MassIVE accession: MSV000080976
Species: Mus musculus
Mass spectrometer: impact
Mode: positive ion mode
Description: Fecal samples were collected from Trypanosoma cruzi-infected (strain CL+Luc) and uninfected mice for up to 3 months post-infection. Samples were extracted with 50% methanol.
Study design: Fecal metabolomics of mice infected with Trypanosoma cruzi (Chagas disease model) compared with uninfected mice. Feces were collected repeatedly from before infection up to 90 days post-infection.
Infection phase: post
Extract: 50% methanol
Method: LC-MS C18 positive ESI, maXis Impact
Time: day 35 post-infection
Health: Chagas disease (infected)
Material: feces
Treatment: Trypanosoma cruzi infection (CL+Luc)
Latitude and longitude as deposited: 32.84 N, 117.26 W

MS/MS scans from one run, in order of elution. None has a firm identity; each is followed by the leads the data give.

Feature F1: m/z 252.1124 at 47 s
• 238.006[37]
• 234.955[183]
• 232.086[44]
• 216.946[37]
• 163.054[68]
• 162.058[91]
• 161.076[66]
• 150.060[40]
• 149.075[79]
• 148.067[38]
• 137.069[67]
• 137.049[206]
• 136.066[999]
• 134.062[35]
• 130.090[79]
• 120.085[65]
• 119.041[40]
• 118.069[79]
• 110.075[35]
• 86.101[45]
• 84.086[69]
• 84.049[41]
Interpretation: Best ion formula, uncertain: C10H14N5O3+. A better scan would help confirm this. Much of the strong signal is not assigned to this ion.

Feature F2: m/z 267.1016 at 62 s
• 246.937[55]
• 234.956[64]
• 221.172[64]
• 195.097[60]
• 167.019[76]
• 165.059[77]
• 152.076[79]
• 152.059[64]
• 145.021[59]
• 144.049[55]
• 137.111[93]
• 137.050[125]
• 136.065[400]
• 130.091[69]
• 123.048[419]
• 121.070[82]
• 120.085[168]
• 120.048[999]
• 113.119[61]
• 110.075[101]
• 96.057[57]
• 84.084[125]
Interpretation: Tentative formulas, best first: C9H19N2O5S+ 0.13.

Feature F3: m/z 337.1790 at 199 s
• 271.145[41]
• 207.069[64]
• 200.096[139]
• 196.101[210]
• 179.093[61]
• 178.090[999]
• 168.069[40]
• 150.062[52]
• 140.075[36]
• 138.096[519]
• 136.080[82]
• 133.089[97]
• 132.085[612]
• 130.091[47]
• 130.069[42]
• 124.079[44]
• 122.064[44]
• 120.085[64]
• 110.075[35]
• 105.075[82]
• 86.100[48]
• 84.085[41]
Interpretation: Best ion formula, uncertain: C15H26N2NaO5+. Another ion of the same compound would help confirm this. Much of the strong signal is not assigned to this ion.

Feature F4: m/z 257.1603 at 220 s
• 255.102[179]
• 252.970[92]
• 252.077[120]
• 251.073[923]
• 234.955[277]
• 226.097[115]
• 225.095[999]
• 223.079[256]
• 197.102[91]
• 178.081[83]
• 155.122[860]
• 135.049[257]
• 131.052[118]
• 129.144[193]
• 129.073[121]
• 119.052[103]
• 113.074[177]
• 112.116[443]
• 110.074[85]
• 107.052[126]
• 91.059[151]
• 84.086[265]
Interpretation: Unknown.

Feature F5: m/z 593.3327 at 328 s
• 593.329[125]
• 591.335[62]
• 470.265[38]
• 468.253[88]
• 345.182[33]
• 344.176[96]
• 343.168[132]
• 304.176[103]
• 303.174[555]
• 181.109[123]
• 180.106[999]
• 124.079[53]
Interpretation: The ion is C33H45N4O6+.

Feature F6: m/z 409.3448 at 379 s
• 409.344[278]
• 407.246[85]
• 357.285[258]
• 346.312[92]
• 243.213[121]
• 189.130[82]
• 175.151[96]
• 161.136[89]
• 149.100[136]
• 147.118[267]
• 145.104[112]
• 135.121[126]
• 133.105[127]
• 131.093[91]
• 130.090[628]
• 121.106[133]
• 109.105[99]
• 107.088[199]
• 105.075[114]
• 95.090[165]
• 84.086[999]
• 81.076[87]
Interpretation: Best ion formula, uncertain: C24H45N2O3+. Much of the strong signal is not assigned to this ion.

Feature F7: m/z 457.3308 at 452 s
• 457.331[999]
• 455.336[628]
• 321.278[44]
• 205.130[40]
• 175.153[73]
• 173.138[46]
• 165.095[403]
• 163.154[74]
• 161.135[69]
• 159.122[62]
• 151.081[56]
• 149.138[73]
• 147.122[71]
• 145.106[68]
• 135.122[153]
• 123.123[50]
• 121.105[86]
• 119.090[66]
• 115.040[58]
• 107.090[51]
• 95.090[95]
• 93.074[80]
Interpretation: Best ion formula, uncertain: C29H45O4+. A better scan would help confirm this. Much of the strong signal is not assigned to this ion.

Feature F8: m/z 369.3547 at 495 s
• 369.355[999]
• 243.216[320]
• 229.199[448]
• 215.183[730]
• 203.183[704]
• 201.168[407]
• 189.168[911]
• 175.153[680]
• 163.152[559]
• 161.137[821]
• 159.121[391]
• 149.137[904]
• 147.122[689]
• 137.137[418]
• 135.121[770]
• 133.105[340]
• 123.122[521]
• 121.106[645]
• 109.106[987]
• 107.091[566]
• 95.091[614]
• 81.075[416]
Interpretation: Best ion formula, uncertain: C27H45+. A better scan would help confirm this. Much of the strong signal is not assigned to this ion.

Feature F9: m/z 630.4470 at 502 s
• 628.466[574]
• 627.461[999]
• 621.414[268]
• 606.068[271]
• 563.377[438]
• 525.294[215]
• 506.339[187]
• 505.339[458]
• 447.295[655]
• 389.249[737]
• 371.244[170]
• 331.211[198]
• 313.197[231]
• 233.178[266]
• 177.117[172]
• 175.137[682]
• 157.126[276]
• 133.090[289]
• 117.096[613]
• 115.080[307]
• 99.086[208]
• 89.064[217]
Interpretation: Best ion formula, uncertain: C36H60N3O6+. This spectrum alone may not be enough to confirm it.

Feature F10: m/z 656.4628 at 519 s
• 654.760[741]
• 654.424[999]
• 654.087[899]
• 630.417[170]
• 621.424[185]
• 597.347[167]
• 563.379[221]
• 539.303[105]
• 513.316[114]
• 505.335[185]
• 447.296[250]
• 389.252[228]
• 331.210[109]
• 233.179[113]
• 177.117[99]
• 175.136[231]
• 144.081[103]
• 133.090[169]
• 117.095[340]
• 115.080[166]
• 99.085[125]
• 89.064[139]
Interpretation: Best ion formula, uncertain: C32H66NO12+. This spectrum alone may not be enough to confirm it. Much of the strong signal is not assigned to this ion.
